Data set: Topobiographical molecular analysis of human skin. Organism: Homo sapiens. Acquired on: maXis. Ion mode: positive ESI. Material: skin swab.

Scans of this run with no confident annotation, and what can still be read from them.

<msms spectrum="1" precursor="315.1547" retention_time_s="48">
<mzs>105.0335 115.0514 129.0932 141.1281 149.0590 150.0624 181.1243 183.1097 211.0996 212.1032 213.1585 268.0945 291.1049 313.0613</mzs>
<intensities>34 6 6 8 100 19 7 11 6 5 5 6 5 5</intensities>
<assignment>"C7H5O+" "" "" "C9H17O+ loss of C8H7NaO3" "C9H9O2+ loss of C8H15NaO2" "" "" "" "" "" "" "" "" ""</assignment>
</msms>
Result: Best ion formula, uncertain: C17H24NaO4+.
Structure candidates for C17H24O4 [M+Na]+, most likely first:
  2-octanoyloxyethyl benzoate, CCCCCCCC(=O)OCCOC(=O)c1ccccc1: 0.19
  2-(2-ethylhexanoyloxy)ethyl benzoate, CCCCC(CC)C(=O)OCCOC(=O)c1ccccc1: 0.05
  none of these: 0.76

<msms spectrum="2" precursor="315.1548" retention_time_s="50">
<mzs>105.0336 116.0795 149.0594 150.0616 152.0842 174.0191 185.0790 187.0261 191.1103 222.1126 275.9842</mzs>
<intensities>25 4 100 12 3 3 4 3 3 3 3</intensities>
<assignment>"C7H5O+" "" "C9H9O2+ loss of C10H14O2" "" "" "" "" "" "" "" ""</assignment>
</msms>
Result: Best ion formula, uncertain: C19H23O4+.

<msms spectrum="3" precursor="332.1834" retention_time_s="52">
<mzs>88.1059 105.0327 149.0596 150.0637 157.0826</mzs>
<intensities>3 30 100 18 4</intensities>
<assignment>"" "C7H5O+" "C9H9O2+ loss of C10H17NO2" "" ""</assignment>
</msms>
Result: Best ion formula, uncertain: C19H26NO4+. This scan alone may not settle the call.

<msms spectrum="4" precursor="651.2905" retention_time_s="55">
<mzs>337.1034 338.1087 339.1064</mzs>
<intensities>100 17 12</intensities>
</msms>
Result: Best ion formula, uncertain: C38H44NaO8+. This ion alone may not settle the call.

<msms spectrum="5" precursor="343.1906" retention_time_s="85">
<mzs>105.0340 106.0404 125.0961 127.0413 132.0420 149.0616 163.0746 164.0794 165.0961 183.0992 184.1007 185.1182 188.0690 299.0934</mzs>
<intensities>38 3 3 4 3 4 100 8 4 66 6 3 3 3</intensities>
<assignment>"C7H5O+" "" "" "" "" "" "C10H11O2+ loss of C11H16O2" "" "" "C10H15O3+ loss of C11H12O" "" "" "" ""</assignment>
</msms>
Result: Best ion formula, uncertain: C21H27O4+.

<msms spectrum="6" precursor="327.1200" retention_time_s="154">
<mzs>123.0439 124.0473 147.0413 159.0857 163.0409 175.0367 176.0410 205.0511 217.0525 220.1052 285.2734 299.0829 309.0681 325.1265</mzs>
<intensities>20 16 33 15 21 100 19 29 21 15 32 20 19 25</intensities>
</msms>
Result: Best ion formula, uncertain: C19H19O5+. This scan alone may not settle the call.

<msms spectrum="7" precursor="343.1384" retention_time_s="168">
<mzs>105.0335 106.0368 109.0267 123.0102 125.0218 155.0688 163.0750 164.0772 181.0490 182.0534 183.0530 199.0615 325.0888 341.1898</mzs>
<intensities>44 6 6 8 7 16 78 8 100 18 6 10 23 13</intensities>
<assignment>"C7H5O+" "" "C6H5O2+" "" "C6H5O3+" "C8H11O3+ loss of C9H8N4O" "C10H11O2+ loss of C7H8N4O2" "" "" "" "" "C10H7N4O+ loss of C7H12O3" "" ""</assignment>
</msms>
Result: Best ion formula, uncertain: C17H19N4O4+. This scan alone may not settle the call.

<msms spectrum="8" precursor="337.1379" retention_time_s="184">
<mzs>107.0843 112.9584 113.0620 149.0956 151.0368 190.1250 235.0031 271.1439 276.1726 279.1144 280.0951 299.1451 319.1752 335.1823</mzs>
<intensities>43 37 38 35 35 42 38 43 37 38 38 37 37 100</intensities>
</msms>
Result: Best ion formula, uncertain: C19H22NaO4+. This ion alone may not settle the call.

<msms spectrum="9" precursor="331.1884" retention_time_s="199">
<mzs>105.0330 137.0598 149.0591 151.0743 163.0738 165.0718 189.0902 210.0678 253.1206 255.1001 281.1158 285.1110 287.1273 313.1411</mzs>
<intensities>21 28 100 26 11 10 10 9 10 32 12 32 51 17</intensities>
<assignment>"C7H5O+" "C8H9O2+ loss of C12H18O2" "C9H9O2+ loss of C11H18O2" "C9H11O2+ loss of C11H16O2" "C10H11O2+ loss of C10H16O2" "" "C12H13O2+ loss of C8H14O2" "" "C17H17O2+ loss of C3H10O2" "" "" "" "C17H19O4+ loss of C3H8" ""</assignment>
</msms>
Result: Best ion formula, uncertain: C20H27O4+. This scan alone may not settle the call.

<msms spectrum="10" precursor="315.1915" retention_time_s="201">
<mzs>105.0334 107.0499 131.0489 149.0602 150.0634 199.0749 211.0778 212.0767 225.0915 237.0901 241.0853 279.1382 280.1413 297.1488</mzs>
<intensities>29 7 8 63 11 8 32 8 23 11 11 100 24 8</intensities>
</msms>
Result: Probably not a sample metabolite as such: calcium adduct ion, CaC12H32N2O3Na+.

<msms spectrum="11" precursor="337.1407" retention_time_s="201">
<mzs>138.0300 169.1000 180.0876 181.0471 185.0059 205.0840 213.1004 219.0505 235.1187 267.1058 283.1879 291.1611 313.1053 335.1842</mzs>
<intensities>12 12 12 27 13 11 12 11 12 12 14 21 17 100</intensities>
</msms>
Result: Best ion formula, uncertain: C19H22NaO4+. This ion alone may not settle the call.

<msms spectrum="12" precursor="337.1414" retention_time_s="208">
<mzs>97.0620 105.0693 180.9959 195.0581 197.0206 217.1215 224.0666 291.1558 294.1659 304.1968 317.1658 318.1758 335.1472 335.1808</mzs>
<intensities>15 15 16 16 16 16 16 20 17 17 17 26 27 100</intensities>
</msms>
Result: Best ion formula, uncertain: C19H22NaO4+. This ion alone may not settle the call.

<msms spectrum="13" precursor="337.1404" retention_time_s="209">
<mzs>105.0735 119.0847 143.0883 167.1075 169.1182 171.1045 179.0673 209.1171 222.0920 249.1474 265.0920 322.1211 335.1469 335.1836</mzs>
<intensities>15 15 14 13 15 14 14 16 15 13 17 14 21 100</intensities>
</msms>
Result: Best ion formula, uncertain: C19H22NaO4+. This ion alone may not settle the call.

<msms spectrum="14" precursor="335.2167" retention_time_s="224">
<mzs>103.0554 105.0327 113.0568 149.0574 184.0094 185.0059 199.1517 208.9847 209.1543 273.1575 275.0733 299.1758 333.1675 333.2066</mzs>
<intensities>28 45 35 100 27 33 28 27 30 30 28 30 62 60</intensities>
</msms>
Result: Best ion formula, uncertain: C18H32NaO4+. This ion alone may not settle the call.

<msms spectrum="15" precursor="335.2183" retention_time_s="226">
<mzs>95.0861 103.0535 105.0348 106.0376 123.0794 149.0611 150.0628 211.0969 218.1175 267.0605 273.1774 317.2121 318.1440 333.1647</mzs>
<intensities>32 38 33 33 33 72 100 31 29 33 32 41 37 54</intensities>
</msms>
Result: Best ion formula, uncertain: C20H31O4+. This scan alone may not settle the call.

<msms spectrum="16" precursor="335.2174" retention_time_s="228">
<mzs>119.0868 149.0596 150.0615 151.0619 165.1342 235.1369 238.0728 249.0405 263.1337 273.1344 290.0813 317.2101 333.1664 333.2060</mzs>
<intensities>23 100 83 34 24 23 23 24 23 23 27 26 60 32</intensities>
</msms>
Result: Best ion formula, uncertain: C20H31O4+. This scan alone may not settle the call.

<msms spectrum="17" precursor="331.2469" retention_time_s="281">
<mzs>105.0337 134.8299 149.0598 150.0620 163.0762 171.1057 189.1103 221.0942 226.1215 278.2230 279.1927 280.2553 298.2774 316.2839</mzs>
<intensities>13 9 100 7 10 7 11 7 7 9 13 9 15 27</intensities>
<assignment>"C7H5O+" "" "C9H9O2+ loss of C9H26O3" "" "C10H11O2+ loss of C8H24O3" "" "C9H17O4+ loss of C9H18O" "" "" "" "C17H27O3+ loss of CH8O2" "" "" ""</assignment>
</msms>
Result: Tentatively 9-(9-hydroxynonoxy)-9-oxononanoic acid, O=C(O)CCCCCCCC(=O)OCCCCCCCCCO (C18H34O5, [M+H]+). This scan alone may not settle the call.
Structure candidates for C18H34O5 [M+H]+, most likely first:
  9-(9-hydroxynonoxy)-9-oxononanoic acid, O=C(O)CCCCCCCC(=O)OCCCCCCCCCO: 0.58
  none of these: 0.42

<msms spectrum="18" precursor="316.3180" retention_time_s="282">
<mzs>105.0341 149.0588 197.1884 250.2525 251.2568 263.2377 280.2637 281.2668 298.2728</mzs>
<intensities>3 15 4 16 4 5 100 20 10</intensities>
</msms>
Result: Best ion formula, uncertain: C19H42NO2+. This scan alone may not settle the call. Much of the strong signal is not assigned to this ion.

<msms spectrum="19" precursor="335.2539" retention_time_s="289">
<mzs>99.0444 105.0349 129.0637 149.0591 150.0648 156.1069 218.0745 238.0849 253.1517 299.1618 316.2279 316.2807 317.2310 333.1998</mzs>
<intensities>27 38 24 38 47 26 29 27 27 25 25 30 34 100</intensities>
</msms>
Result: Best ion formula, uncertain: C19H36NaO3+. This ion alone may not settle the call.

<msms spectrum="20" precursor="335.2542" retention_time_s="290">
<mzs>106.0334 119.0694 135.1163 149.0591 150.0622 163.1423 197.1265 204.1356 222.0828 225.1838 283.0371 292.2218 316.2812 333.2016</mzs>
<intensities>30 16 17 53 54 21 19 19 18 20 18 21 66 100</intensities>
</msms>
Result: Best ion formula, uncertain: C19H36NaO3+. This ion alone may not settle the call. Much of the strong signal is not assigned to this ion.

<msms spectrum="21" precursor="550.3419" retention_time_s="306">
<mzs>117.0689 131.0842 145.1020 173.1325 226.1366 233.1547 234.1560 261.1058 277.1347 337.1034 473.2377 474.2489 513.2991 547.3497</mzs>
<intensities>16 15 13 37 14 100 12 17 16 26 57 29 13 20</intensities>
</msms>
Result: Best ion formula, uncertain: C23H52NO13+. This spectrum alone may not be enough to confirm it.

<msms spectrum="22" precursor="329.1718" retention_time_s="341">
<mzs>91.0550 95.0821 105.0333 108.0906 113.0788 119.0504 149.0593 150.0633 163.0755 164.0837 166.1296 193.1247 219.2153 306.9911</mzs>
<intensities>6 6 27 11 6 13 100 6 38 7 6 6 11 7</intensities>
<assignment>"C7H7+" "" "C7H5O+" "" "" "" "C9H9O2+ loss of C11H16O2" "" "C10H11O2+ loss of C10H14O2" "" "" "" "" ""</assignment>
</msms>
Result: Best ion formula, uncertain: C20H25O4+. This scan alone may not settle the call.

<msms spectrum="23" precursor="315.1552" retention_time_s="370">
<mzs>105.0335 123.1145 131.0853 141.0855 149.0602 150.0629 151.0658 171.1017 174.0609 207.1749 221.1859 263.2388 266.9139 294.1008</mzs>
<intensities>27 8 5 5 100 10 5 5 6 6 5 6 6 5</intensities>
<assignment>"C7H5O+" "" "C10H11+ loss of C7H13NaO4" "" "C9H9O2+ loss of C8H15NaO2" "" "" "C9H15O3+ loss of C8H9NaO" "" "C14H23O+ loss of C3HNaO3" "" "" "" ""</assignment>
</msms>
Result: Best ion formula, uncertain: C17H24NaO4+.
Structure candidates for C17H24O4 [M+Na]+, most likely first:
  2-octanoyloxyethyl benzoate, CCCCCCCC(=O)OCCOC(=O)c1ccccc1: 0.19
  2-(2-ethylhexanoyloxy)ethyl benzoate, CCCCC(CC)C(=O)OCCOC(=O)c1ccccc1: 0.05
  none of these: 0.76

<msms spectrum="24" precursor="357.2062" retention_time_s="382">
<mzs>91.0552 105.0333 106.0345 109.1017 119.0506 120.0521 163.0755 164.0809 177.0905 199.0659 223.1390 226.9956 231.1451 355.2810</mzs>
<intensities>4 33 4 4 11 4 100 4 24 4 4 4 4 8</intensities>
<assignment>"" "C7H5O+" "" "C8H13+" "" "" "C10H11O2+ loss of C12H18O2" "" "C11H13O2+ loss of C11H16O2" "" "" "" "" ""</assignment>
</msms>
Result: Likely formula C22H28O4 ([M+H]+, ion C22H29O4+).

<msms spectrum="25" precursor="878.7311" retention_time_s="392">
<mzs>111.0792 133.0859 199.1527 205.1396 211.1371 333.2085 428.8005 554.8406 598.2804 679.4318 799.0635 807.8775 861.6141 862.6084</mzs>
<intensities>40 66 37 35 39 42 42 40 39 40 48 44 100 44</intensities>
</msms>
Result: Best ion formula, uncertain: C56H96NO6+. This scan alone may not settle the call.

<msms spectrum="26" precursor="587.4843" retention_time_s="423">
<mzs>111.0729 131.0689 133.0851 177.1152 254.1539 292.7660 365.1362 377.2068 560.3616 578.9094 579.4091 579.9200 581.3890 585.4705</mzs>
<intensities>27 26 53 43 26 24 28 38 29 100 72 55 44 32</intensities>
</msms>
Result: Best ion formula, uncertain: C34H67O7+. This scan alone may not settle the call.

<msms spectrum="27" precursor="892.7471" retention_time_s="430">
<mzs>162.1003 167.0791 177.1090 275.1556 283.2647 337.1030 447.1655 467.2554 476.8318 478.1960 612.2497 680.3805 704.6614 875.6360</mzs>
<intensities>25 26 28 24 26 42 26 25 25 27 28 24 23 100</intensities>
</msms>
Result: Best ion formula, uncertain: C57H98NO6+. This scan alone may not settle the call.

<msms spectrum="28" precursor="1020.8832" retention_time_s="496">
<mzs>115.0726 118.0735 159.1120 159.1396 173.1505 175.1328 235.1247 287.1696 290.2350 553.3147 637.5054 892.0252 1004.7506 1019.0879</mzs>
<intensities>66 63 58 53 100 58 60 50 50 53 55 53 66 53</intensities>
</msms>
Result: Best ion formula, uncertain: C66H118NO6+. This scan alone may not settle the call.

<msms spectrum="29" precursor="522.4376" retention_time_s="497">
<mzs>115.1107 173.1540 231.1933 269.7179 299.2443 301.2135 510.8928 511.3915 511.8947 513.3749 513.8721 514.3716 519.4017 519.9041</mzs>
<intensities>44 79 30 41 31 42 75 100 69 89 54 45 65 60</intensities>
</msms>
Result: Best ion formula, uncertain: C28H60NO7+. This scan alone may not settle the call. Much of the strong signal is not assigned to this ion.

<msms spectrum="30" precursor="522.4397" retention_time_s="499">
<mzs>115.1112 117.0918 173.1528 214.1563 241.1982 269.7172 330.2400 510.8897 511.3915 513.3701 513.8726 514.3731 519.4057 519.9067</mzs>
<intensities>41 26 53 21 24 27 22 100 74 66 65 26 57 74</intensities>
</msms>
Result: Best ion formula, uncertain: C28H60NO7+. This scan alone may not settle the call. Much of the strong signal is not assigned to this ion.

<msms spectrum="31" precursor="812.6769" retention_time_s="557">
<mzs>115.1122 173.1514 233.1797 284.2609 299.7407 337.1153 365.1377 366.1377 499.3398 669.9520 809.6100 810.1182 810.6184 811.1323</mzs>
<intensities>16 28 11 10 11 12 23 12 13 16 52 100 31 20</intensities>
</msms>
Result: Best ion formula, uncertain: C51H90NO6+.
